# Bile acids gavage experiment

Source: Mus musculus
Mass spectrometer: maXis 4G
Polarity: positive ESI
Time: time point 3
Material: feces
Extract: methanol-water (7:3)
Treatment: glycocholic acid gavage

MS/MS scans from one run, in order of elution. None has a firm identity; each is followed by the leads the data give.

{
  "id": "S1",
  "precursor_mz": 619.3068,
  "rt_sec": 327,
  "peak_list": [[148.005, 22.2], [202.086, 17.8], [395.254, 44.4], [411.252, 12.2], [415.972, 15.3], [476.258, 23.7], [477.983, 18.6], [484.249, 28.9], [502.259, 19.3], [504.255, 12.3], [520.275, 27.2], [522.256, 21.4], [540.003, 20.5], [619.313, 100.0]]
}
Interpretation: Formula candidates: C32H42F3N4O5+, score 0.09.

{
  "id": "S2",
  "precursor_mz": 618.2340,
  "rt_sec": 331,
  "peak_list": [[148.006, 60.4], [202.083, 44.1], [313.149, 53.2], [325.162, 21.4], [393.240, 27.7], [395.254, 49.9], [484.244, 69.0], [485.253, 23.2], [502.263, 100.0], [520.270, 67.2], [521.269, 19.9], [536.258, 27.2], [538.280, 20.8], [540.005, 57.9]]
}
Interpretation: Best ion formula, uncertain: C26H45NNaO10S2+. Likely class: Steroids and steroid derivatives. Confidence 0.83.
Assigned peaks: 148.006 = C4H6NO3S+ | 202.083 = C10H13NNaO2+ | 484.244 = C21H42NO7S2+ | 485.253 = C23H42NaO7S+ | 520.270 = C26H43NNaO6S+ (H2O4S lost) | 521.269 = C26H42NaO9+ (H3NOS2 lost) | 538.280 = C26H45NNaO7S+ (SO3 lost)

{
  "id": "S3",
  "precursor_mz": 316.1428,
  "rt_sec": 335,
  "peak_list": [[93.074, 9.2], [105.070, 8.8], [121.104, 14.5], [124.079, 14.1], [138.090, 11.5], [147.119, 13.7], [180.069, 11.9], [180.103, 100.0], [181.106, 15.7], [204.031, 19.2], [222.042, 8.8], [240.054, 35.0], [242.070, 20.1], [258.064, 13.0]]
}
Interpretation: Small ions: 105.070 C8H9+.

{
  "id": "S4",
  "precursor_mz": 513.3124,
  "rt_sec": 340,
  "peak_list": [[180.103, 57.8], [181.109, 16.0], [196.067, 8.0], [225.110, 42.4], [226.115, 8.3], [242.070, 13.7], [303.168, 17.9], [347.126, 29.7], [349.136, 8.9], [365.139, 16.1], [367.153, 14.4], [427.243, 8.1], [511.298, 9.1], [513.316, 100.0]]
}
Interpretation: No annotation.

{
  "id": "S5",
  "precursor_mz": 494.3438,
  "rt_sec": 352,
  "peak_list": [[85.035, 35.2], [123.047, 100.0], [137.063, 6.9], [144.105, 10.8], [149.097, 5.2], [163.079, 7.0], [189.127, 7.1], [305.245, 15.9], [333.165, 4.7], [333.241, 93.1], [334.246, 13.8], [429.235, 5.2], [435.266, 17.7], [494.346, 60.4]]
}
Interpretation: Best ion formula, uncertain: C28H48NO6+.

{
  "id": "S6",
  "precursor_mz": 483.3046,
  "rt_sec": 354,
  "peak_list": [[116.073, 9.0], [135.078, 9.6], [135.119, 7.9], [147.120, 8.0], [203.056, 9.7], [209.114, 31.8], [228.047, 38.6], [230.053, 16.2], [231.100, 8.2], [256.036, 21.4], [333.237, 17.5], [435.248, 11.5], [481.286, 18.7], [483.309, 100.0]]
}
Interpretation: Best ion formula, uncertain: C28H44NaO5+. This ion alone may not settle the call.

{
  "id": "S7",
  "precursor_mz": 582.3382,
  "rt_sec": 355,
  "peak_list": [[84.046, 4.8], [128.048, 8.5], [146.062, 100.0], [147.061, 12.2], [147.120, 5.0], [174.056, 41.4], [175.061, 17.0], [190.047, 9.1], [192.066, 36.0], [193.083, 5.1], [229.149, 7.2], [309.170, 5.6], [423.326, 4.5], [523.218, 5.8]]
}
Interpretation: Composition C34H48NO7+; not identified further. A better scan would help confirm this. Much of the strong signal is not assigned to this ion.

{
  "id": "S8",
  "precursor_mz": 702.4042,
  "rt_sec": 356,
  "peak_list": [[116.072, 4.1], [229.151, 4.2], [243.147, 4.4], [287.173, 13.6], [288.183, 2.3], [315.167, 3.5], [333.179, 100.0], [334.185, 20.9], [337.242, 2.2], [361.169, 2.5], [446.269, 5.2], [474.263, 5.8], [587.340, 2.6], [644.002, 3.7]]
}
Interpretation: No annotation.

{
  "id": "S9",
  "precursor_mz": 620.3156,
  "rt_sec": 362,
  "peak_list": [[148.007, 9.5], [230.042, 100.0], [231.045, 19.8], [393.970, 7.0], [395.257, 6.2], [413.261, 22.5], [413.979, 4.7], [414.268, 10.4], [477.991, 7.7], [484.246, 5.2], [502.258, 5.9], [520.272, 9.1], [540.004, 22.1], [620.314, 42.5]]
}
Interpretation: Formula candidates: C29H51NO11P+, score 0.19.

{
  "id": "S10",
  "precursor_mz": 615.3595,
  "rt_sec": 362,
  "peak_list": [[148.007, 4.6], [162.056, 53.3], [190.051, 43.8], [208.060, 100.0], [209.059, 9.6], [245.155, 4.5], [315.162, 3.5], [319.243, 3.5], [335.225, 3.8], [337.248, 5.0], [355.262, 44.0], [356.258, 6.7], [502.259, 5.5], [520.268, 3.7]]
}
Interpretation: Best ion formula, uncertain: C34H51N2O8+. Confidence 0.65.
Assigned peaks: 162.056 = C9H8NO2+ | 190.051 = C10H8NO3+ | 208.060 = C10H10NO4+ | 209.059 = C14H9O2+ | 245.155 = C16H21O2+ | 337.248 = C19H33N2O3+ | 356.258 = C23H34NO2+ | 502.259 = C31H36NO5+

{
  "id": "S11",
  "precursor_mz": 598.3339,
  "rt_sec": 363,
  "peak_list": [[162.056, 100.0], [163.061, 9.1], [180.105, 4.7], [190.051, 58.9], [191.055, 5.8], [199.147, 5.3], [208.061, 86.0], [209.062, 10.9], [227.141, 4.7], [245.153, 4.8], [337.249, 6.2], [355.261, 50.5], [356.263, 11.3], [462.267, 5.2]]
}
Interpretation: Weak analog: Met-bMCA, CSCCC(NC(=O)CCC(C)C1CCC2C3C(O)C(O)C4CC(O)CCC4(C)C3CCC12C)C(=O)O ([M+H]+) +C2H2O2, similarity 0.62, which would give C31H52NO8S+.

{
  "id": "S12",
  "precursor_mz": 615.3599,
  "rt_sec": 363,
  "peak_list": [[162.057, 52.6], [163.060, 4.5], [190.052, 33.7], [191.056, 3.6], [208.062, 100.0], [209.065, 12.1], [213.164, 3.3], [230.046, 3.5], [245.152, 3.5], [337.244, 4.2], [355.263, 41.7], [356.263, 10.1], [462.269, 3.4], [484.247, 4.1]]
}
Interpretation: Best ion formula, uncertain: C34H51N2O8+. Likely class: Steroids and steroid derivatives. Confidence 0.65.
Assigned peaks: 208.062 = C13H8N2O+• | 355.263 = C24H35O2+ | 484.247 = C31H34NO4+

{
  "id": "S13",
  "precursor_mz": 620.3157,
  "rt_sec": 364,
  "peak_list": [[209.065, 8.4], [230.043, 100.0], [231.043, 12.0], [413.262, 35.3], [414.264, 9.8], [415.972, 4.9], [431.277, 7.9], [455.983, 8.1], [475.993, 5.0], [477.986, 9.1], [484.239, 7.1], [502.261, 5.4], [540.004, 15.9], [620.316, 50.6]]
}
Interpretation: Formula candidates: C29H51NO11P+, score 0.13.

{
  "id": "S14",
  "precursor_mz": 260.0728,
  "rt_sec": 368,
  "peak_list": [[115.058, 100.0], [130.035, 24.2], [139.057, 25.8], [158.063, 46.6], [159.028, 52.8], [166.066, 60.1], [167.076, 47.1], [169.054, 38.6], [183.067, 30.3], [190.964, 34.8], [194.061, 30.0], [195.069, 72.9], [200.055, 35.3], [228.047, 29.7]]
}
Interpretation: Best ion formula, uncertain: C14H14NO2S+.

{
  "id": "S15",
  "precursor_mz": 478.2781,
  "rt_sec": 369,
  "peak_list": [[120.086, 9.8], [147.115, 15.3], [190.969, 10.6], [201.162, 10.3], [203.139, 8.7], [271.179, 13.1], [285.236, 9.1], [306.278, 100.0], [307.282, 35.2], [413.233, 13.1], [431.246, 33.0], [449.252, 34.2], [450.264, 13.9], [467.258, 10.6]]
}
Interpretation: Unassigned.

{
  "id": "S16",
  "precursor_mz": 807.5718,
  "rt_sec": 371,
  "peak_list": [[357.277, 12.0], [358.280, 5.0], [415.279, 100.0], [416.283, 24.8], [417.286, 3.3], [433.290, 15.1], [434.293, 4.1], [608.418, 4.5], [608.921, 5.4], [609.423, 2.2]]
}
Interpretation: Composition C48H80NaO8+; not identified further. A better scan would help confirm this.

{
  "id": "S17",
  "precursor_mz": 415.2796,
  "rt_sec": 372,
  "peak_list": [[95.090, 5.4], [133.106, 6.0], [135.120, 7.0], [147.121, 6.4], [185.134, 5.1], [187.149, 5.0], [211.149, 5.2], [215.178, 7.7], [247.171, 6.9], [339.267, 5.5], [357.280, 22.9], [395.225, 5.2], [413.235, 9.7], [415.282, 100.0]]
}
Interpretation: [M+Na]+ of C24H40O4; probably Deoxycholic acid, CC(CCC(=O)O)C1CCC2C3CCC4CC(O)CCC4(C)C3CC(O)C12C or a near isomer. Likely class: Steroids and steroid derivatives. Confidence 0.89.
Assigned peaks: 185.134 = C14H17+ | 187.149 = C14H19+ | 211.149 = C16H19+ | 247.171 = C16H23O2+ | 415.282 = precursor
Structure candidates for C24H40O4 [M+Na]+, most likely first: Deoxycholic acid, CC(CCC(=O)O)C1CCC2C3CCC4CC(O)CCC4(C)C3CC(O)C12C 0.07 | 1beta,3alpha-Dihydroxy-5beta-cholan-24-oic Acid, CC(CCC(=O)O)C1CCC2C3CCC4CC(O)CC(O)C4(C)C3CCC12C 0.03 | other 0.90

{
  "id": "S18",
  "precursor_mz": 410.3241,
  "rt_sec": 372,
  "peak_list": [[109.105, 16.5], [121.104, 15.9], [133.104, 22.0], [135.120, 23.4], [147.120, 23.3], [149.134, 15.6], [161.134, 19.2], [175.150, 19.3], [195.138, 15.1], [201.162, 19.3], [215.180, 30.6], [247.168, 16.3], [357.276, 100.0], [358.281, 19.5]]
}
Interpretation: Composition C24H44NO4+; not identified further.

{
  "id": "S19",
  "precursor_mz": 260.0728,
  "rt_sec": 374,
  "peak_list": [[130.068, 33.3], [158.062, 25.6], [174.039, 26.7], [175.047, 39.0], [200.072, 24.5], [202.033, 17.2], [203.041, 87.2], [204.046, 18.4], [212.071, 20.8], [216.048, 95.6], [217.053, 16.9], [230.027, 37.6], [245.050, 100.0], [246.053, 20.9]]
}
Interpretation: C14H14NO2S+; most likely C14H13NO2S as [M+H]+. No structure assigned. Confidence 0.85.
Assigned peaks: 175.047 = C10H9NS+• | 200.072 = C12H10NO2+ (C2H4S lost) | 202.033 = C11H8NOS+ (C3H6O lost) | 203.041 = C11H9NOS+• | 212.071 = C13H10NO2+ (CH4S lost) | 216.048 = C12H10NOS+ (C2H4O lost) | 230.027 = C12H8NO2S+ (C2H6 lost) | 245.050 = C13H11NO2S+•

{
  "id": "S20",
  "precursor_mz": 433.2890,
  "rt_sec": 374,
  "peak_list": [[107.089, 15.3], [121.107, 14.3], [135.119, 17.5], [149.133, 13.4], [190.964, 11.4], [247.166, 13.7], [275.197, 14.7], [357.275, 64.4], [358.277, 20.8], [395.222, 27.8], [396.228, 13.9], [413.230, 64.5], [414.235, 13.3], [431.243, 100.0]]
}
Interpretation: Composition C24H42NaO5+; not identified further. This ion alone may not settle the call. Much of the strong signal is not assigned to this ion.

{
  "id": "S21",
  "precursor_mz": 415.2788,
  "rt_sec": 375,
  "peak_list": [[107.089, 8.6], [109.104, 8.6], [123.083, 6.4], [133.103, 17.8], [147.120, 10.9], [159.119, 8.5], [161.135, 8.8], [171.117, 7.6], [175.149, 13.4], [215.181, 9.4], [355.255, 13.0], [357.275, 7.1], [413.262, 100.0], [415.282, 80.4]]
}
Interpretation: Best ion formula, uncertain: C24H40NaO4+.

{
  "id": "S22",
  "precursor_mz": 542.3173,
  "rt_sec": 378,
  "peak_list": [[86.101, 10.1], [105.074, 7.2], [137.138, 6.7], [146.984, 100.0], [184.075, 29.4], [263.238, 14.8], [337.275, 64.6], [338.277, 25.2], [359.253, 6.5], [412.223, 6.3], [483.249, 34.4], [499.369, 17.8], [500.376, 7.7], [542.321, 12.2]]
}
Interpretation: Best ion formula, uncertain: C26H50NNaO7P+. Likely class: Glycerophospholipids. Confidence 0.57.
Assigned peaks: 146.984 = C4H4O4P+ | 263.238 = C18H31O+ | 337.275 = C21H37O3+ | 412.223 = C19H36NNaO5P+ | 483.249 = C23H41NaO7P+ (C3H9N lost) | 542.321 = precursor

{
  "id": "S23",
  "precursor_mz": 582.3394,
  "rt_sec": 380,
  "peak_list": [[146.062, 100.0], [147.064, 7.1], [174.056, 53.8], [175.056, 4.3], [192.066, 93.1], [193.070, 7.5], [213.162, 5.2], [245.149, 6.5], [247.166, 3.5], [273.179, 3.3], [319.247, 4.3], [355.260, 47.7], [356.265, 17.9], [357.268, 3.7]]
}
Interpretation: Composition C34H48NO7+; not identified further. A better scan would help confirm this.

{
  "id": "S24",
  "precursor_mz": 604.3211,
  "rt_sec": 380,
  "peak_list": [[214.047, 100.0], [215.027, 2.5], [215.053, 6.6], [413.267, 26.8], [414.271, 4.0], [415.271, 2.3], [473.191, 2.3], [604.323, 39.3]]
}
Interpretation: C34H47NNaO7+; most likely C34H47NO7 as [M+Na]+. No structure assigned. Likely class: Steroids and steroid derivatives. This ion alone may not settle the call. Confidence 0.90.
Assigned peaks: 214.047 = C10H9NNaO3+ | 604.323 = precursor

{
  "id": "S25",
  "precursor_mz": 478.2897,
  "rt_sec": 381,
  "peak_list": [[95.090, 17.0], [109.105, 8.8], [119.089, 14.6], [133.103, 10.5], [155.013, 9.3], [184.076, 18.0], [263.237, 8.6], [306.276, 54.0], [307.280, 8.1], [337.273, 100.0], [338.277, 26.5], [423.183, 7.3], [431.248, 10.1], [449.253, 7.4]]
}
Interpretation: Composition C23H45NO7P+; not identified further.

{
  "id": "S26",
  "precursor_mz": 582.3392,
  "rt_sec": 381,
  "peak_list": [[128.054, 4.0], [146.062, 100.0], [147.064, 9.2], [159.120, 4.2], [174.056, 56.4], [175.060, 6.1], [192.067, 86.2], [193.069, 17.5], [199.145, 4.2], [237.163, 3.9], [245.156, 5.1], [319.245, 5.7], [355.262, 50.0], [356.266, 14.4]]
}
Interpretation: C34H48NO7+; most likely C34H47NO7 as [M+H]+. No structure assigned. Likely class: Steroids and steroid derivatives. A better scan would help confirm this. Confidence 0.91.
Assigned peaks: 174.056 = C10H8NO2+ | 192.067 = C10H10NO3+ | 319.245 = C24H31+ | 355.262 = C24H35O2+
Structure candidates for C34H47NO7 [M+H]+, most likely first: CC(CCC(=O)O)C1CCC2C3C(O)CC4CC(OC(=O)CC5C(=O)Nc6ccccc65)CCC4(C)C3CC(O)C12C (in silico) 0.15 | other 0.85

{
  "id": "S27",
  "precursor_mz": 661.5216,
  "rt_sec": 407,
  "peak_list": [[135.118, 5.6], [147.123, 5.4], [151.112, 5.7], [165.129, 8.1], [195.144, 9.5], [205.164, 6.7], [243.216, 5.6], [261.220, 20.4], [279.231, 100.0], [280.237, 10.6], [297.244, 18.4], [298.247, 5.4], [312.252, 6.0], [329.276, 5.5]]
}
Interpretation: Small ions: 147.123 C5H15N4O+, 135.118 C10H15+.

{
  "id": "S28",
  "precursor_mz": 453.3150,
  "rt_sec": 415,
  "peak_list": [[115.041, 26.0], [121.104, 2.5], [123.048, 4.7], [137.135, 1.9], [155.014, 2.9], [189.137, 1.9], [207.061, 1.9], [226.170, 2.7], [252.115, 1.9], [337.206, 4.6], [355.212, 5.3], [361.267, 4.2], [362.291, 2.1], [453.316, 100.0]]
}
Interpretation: Best ion formula, uncertain: C24H46NaO6+. A better scan would help confirm this.

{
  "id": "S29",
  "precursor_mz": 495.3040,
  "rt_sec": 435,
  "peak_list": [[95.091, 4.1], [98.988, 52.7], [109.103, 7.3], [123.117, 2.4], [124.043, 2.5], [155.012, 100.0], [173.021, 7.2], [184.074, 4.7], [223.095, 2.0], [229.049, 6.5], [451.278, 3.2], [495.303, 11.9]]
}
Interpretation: A weak lead: LPG O-18:2, C24H47O8P, [M+H]+. A better scan would help confirm this. Confidence 0.54.
Assigned peaks: 173.021 = C3H10O6P+
